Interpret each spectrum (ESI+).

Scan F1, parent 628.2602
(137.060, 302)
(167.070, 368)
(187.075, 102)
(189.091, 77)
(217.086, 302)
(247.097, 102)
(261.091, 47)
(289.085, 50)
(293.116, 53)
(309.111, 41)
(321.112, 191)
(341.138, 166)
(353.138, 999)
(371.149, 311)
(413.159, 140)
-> C29H42NO14+; most likely C29H38O14 as [M+NH4]+. No structure assigned. Likely class: Lignan glycosides. RT = 4.4 min.
Annotated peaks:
- m/z 137.060 C8H9O2+
- m/z 167.070 C9H11O3+
- m/z 187.075 C12H11O2+
- m/z 189.091 C12H13O2+
- m/z 217.086 C13H13O3+
- m/z 247.097 C14H15O4+
- m/z 261.091 C18H13O2+
- m/z 289.085 C19H13O3+
- m/z 293.116 C19H17O3+
- m/z 309.111 C19H17O4+
- m/z 321.112 C20H17O4+
- m/z 341.138 C20H21O5+
- m/z 371.149 C21H23O6+

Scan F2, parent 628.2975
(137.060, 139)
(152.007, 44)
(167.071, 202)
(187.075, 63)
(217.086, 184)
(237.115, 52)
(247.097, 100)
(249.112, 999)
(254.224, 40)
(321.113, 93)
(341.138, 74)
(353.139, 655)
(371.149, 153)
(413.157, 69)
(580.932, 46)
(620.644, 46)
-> Tentative composition C30H46NO13+. This scan alone may not settle the call. RT = 4.4 min.
Annotated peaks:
- m/z 137.060 C8H9O2+
- m/z 167.071 C9H11O3+
- m/z 187.075 C12H11O2+
- m/z 217.086 C13H13O3+
- m/z 247.097 C14H15O4+
- m/z 249.112 C14H17O4+
- m/z 321.113 C20H17O4+
- m/z 341.138 C20H21O5+

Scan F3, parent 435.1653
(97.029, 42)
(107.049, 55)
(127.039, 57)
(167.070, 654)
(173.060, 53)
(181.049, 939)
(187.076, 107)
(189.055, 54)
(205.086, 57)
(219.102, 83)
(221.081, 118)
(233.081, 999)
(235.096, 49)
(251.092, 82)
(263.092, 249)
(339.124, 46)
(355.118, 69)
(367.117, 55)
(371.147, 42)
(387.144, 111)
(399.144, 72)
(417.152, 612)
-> Tentatively Ciwujiatone, COc1cc(C(=O)C2COC(c3cc(OC)c(O)c(OC)c3)C2CO)cc(OC)c1O or a related isomer (C22H26O9, [M+H]+). Likely class: Furanoid lignans. RT = 4.4 min.
Annotated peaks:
- m/z 97.029 C5H5O2+
- m/z 107.049 C7H7O+
- m/z 127.039 C6H7O3+
- m/z 167.070 C9H11O3+
- m/z 173.060 C11H9O2+
- m/z 181.049 C9H9O4+
- m/z 187.076 C12H11O2+
- m/z 189.055 C11H9O3+
- m/z 205.086 C12H13O3+
- m/z 219.102 C13H15O3+
- m/z 221.081 C12H13O4+
- m/z 233.081 C13H13O4+
- m/z 235.096 C13H15O4+
- m/z 251.092 C13H15O5+ (loss of C9H12O4)
- m/z 263.092 C14H15O5+ (loss of C8H12O4)
- m/z 339.124 C20H19O5+ (loss of C2H8O4)
- m/z 355.118 C20H19O6+ (loss of C2H8O3)
- m/z 367.117 C21H19O6+ (loss of CH8O3)
- m/z 371.147 C21H23O6+ (loss of CH2O2 + H2O)
- m/z 387.144 C21H23O7+ (loss of CH4O2)
- m/z 399.144 C22H23O7+ (loss of 2 H2O)
Possible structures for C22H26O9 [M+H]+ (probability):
- Ciwujiatone, COc1cc(C(=O)C2COC(c3cc(OC)c(O)c(OC)c3)C2CO)cc(OC)c1O 0.38
- COc1cc(C2OCC3C2COC3(O)c2cc(OC)c(O)c(OC)c2)cc(OC)c1O (in silico) 0.03
- not listed 0.59

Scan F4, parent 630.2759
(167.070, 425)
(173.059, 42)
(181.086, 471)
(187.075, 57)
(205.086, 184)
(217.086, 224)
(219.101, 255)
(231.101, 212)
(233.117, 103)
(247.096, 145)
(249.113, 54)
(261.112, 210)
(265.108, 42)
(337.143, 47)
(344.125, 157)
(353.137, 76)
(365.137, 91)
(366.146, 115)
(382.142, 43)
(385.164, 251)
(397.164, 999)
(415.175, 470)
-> C29H44NO14+; most likely C29H40O14 as [M+NH4]+. No structure assigned. Likely class: Lignan glycosides. RT = 4.5 min.
Annotated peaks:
- m/z 167.070 C9H11O3+
- m/z 173.059 C11H9O2+
- m/z 181.086 C10H13O3+
- m/z 187.075 C12H11O2+
- m/z 205.086 C12H13O3+
- m/z 217.086 C13H13O3+
- m/z 219.101 C13H15O3+
- m/z 231.101 C14H15O3+
- m/z 233.117 C14H17O3+
- m/z 247.096 C14H15O4+
- m/z 249.113 C14H17O4+
- m/z 261.112 C15H17O4+
- m/z 265.108 C14H17O5+
- m/z 337.143 C21H21O4+
- m/z 344.125 C19H20O6+•

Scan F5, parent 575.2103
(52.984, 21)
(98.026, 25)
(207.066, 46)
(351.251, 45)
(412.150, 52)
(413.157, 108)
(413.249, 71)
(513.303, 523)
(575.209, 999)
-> Tentative composition C27H36NaO12+. RT = 4.5 min

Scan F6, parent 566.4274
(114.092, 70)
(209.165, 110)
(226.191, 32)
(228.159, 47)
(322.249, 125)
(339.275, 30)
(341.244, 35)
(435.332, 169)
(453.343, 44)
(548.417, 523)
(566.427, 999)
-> Tentatively O=C1CCCCCNC(=O)CCCCCNC(=O)CCCCCNC(=O)CCCCCNC(=O)CCCCCN1 (C30H55N5O5, [M+H]+). RT = 4.5 min.
Annotated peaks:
- m/z 114.092 C6H12NO+
- m/z 209.165 C12H21N2O+
- m/z 226.191 C12H24N3O+
- m/z 228.159 C12H22NO3+
- m/z 322.249 C18H32N3O2+
- m/z 339.275 C18H35N4O2+
- m/z 341.244 C18H33N2O4+
- m/z 435.332 C24H43N4O3+ (loss of C6H13NO2)
- m/z 453.343 C24H45N4O4+ (loss of C6H11NO)
- m/z 548.417 C30H54N5O4+ (loss of H2O)
- m/z 566.427 C30H56N5O5+ precursor
Possible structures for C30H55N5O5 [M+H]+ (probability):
- O=C1CCCCCNC(=O)CCCCCNC(=O)CCCCCNC(=O)CCCCCNC(=O)CCCCCN1 0.58
- not listed 0.42

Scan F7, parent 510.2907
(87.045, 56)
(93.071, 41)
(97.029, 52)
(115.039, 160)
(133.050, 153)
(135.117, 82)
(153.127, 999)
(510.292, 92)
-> Tentative composition C23H44NO11+. RT = 4.6 min.
Annotated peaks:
- m/z 87.045 C4H7O2+
- m/z 93.071 C7H9+
- m/z 97.029 C5H5O2+
- m/z 115.039 C5H7O3+
- m/z 133.050 C5H9O4+
- m/z 135.117 C10H15+
- m/z 153.127 C10H17O+
- m/z 510.292 C23H44NO11+ precursor

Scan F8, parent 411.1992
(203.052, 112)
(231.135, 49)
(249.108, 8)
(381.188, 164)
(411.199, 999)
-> C19H32NaO8+; most likely C19H32O8 as [M+Na]+. No structure assigned. RT = 4.6 min.
Annotated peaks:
- m/z 203.052 C6H12NaO6+
- m/z 231.135 C13H20NaO2+ (loss of C6H12O6)
- m/z 381.188 C18H30NaO7+ (loss of CH2O)
- m/z 411.199 C19H32NaO8+ precursor
Possible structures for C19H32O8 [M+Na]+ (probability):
- Rehmaionoside C, CC(=O)C=CC1(O)C(C)(C)CCCC1(C)OC1OC(CO)C(O)C(O)C1O 0.23
- CC(=O)CCC1=C(C)C(OC2OC(CO)C(O)C(O)C2O)C(O)CC1(C)C 0.06
- Icariside B8, CC(=O)CCC1=C(C)C(O)C(OC2OC(CO)C(O)C(O)C2O)CC1(C)C 0.05
- not listed 0.66

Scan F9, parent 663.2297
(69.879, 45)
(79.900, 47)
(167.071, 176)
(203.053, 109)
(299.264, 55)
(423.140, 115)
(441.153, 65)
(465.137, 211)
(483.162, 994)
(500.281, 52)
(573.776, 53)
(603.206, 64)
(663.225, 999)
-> Tentative composition C30H40NaO15+. This scan alone may not settle the call. RT = 4.6 min.
Annotated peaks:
- m/z 167.071 C9H11O3+
- m/z 203.053 C6H12NaO6+
- m/z 423.140 C22H24NaO7+
- m/z 483.162 C24H28NaO9+ (loss of C6H12O6)
- m/z 603.206 C28H36NaO13+ (loss of C2H4O2)
- m/z 663.225 C30H40NaO15+ precursor
Possible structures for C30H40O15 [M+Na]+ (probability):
- COc1cc(C2OCC3C(c4cc(OC)c(OC)c(OC)c4OC4OC(CO)C(O)C(O)C4O)OCC23)c(O)c(OC)c1OC 0.09
- COc1c(O)cc(C2OCC3C(c4cc(OC5OC(CO)C(O)C(O)C5O)c(OC)c(OC)c4OC)OCC23)c(OC)c1OC 0.03
- not listed 0.88

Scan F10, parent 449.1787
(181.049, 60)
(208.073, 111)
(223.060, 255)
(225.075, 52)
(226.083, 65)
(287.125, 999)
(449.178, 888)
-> Tentative composition C21H30NaO9+. This scan alone may not settle the call. RT = 4.6 min.
Annotated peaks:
- m/z 181.049 C9H9O4+
- m/z 208.073 C11H12O4+•
- m/z 223.060 C11H11O5+
- m/z 225.075 C11H13O5+
- m/z 287.125 C15H20NaO4+ (loss of C6H10O5)
- m/z 449.178 C21H30NaO9+ precursor

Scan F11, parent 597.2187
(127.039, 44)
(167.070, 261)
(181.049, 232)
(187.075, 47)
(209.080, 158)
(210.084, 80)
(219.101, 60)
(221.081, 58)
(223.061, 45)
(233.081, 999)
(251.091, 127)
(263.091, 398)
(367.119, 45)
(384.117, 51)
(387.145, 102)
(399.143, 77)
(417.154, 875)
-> Tentatively COc1cc(C(=O)C2COC(c3cc(OC)c(OC4OC(CO)C(O)C(O)C4O)c(OC)c3)C2CO)cc(OC)c1O or a related isomer (C28H36O14, [M+H]+). RT = 4.6 min.
Annotated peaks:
- m/z 127.039 C6H7O3+
- m/z 167.070 C9H11O3+
- m/z 181.049 C9H9O4+
- m/z 187.075 C12H11O2+
- m/z 209.080 C11H13O4+
- m/z 219.101 C13H15O3+
- m/z 221.081 C12H13O4+
- m/z 223.061 C11H11O5+
- m/z 233.081 C13H13O4+
- m/z 251.091 C13H15O5+
- m/z 263.091 C14H15O5+
- m/z 387.145 C21H23O7+
- m/z 399.143 C22H23O7+ (loss of C6H14O7)
- m/z 417.154 C22H25O8+ (loss of C6H12O6)

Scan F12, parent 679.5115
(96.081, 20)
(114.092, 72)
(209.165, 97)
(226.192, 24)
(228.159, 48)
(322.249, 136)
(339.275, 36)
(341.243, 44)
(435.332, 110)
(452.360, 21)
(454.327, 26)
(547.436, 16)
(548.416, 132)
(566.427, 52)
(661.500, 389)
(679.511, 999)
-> Tentative composition C36H67N6O6+. Likely class: Lactams. RT = 4.7 min.
Annotated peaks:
- m/z 96.081 C6H10N+
- m/z 114.092 C6H12NO+
- m/z 209.165 C12H21N2O+
- m/z 226.192 C12H24N3O+
- m/z 228.159 C12H22NO3+
- m/z 322.249 C18H32N3O2+
- m/z 339.275 C18H35N4O2+
- m/z 435.332 C24H43N4O3+
- m/z 452.360 C24H46N5O3+
- m/z 454.327 C24H44N3O5+
- m/z 548.416 C30H54N5O4+ (loss of C6H13NO2)
- m/z 566.427 C30H56N5O5+ (loss of C6H11NO)
- m/z 661.500 C36H65N6O5+ (loss of H2O)
- m/z 679.511 C36H67N6O6+ precursor

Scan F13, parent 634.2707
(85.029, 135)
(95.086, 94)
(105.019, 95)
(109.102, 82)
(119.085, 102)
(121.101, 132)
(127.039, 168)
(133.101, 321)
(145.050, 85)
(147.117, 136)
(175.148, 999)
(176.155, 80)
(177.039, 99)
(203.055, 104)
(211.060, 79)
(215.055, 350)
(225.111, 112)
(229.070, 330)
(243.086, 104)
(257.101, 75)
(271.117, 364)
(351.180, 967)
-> C28H44NO15+; most likely C28H40O15 as [M+NH4]+. No structure assigned. RT = 4.7 min.
Annotated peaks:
- m/z 85.029 C4H5O2+
- m/z 95.086 C7H11+
- m/z 105.019 C3H5O4+
- m/z 109.102 C8H13+
- m/z 119.085 C9H11+
- m/z 121.101 C9H13+
- m/z 127.039 C6H7O3+
- m/z 133.101 C10H13+
- m/z 145.050 C6H9O4+
- m/z 147.117 C11H15+
- m/z 175.148 C13H19+
- m/z 177.039 C6H9O6+
- m/z 203.055 C8H11O6+
- m/z 211.060 C10H11O5+
- m/z 215.055 C9H11O6+
- m/z 225.111 C12H17O4+
- m/z 229.070 C10H13O6+
- m/z 243.086 C11H15O6+
- m/z 257.101 C12H17O6+
- m/z 271.117 C13H19O6+
- m/z 351.180 C19H27O6+

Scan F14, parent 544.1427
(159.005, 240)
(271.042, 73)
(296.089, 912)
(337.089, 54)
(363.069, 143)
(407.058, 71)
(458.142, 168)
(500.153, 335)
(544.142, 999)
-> Tentative composition C26H26NO12+. This scan alone may not settle the call. RT = 4.7 min.
Annotated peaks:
- m/z 296.089 C14H16O7+•
- m/z 363.069 C17H15O9+ (loss of C9H11NO3)
- m/z 500.153 C25H26NO10+ (loss of CO2)
- m/z 544.142 C26H26NO12+ precursor

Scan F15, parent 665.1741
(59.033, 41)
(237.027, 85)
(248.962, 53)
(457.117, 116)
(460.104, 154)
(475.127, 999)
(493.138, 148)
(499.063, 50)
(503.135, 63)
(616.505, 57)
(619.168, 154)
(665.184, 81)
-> Tentative composition C30H33O17+. This scan alone may not settle the call. RT = 4.8 min

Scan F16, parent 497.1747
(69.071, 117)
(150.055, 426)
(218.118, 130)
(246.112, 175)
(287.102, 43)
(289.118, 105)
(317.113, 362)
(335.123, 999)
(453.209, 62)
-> C22H29N2O11+; most likely C22H28N2O11 as [M+H]+. No structure assigned. RT = 4.8 min.
Annotated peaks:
- m/z 69.071 C5H9+
- m/z 150.055 C8H8NO2+
- m/z 218.118 C13H16NO2+
- m/z 246.112 C14H16NO3+
- m/z 287.102 C15H15N2O4+
- m/z 289.118 C15H17N2O4+
- m/z 317.113 C16H17N2O5+ (loss of C6H12O6)
- m/z 335.123 C16H19N2O6+ (loss of C6H10O5)

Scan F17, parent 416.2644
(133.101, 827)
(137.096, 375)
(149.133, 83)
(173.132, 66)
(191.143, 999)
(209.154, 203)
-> C21H38NO7+; most likely C21H34O7 as [M+NH4]+. No structure assigned. RT = 4.8 min.
Annotated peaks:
- m/z 133.101 C10H13+
- m/z 137.096 C9H13O+
- m/z 149.133 C11H17+
- m/z 173.132 C13H17+
- m/z 191.143 C13H19O+
- m/z 209.154 C13H21O2+

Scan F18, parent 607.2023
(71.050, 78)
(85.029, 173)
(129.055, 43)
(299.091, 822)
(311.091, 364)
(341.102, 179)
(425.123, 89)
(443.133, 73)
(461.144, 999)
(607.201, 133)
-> Likely embinin, COc1ccc(-c2cc(=O)c3c(O)c(C4OC(CO)C(O)C(O)C4OC4OC(C)C(O)C(O)C4O)c(OC)cc3o2)cc1 or a close isomer (C29H34O14, [M+H]+). RT = 4.8 min.
Annotated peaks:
- m/z 71.050 C4H7O+
- m/z 85.029 C4H5O2+
- m/z 129.055 C6H9O3+
- m/z 299.091 C17H15O5+
- m/z 311.091 C18H15O5+
- m/z 341.102 C19H17O6+
- m/z 425.123 C23H21O8+ (loss of C6H14O6)
- m/z 443.133 C23H23O9+ (loss of C6H12O5)
- m/z 461.144 C23H25O10+ (loss of C6H10O4)
- m/z 607.201 C29H35O14+ precursor

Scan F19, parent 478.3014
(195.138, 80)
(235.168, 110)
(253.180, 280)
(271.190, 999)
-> Tentative composition C23H44NO9+. This scan alone may not settle the call. RT = 4.9 min.
Annotated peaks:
- m/z 195.138 C12H19O2+
- m/z 235.168 C15H23O2+
- m/z 253.180 C15H25O3+
- m/z 271.190 C15H27O4+

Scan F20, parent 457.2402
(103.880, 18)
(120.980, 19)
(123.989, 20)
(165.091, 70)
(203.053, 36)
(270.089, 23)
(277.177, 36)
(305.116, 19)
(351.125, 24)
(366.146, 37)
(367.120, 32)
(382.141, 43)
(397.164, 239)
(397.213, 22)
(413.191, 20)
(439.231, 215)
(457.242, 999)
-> Precursor loses H2O to 439.231, C6H12O6 to 277.177. No formula scored well. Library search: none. RT = 4.9 min

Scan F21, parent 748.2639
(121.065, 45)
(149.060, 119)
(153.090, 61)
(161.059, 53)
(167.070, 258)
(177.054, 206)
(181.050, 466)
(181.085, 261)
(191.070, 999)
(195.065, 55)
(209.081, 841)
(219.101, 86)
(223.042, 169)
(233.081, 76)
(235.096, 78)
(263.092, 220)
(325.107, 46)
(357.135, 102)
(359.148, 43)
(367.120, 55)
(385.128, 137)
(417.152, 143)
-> Tentative formulas, best first: C36H46NO14S+ (score 0.47, explains 100%); C32H46NO19+ (score 0.21, explains 95%). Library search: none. RT = 4.9 min

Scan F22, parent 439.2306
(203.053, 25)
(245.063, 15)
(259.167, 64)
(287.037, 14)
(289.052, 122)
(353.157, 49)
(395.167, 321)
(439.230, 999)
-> Tentative composition C21H36NaO8+. RT = 4.9 min.
Annotated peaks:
- m/z 203.053 C6H12NaO6+
- m/z 245.063 C8H14NaO7+ (loss of C13H22O)
- m/z 259.167 C15H24NaO2+ (loss of C6H12O6)
- m/z 353.157 C16H26NaO7+ (loss of C5H10O)
- m/z 395.167 C18H28NaO8+ (loss of C3H8)
- m/z 439.230 C21H36NaO8+ precursor
Possible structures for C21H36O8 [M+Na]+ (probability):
- CC1C(=O)CC(O)C2(C)CCC(C(C)(C)OC3OC(CO)C(O)C(O)C3O)CC12 0.20
- CC1C(=O)CCC2(O)CCC(C(C)(C)OC3OC(CO)C(O)C(O)C3O)CC12C 0.05
- not listed 0.75

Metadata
Species: Peperomia obtusifolia
Acquired on: Orbitrap Fusion
Study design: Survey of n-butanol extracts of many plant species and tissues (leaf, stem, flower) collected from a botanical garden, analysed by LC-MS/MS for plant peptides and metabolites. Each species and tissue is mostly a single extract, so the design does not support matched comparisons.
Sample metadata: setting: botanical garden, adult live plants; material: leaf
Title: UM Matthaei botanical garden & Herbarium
Tags: Plant peptides
Repository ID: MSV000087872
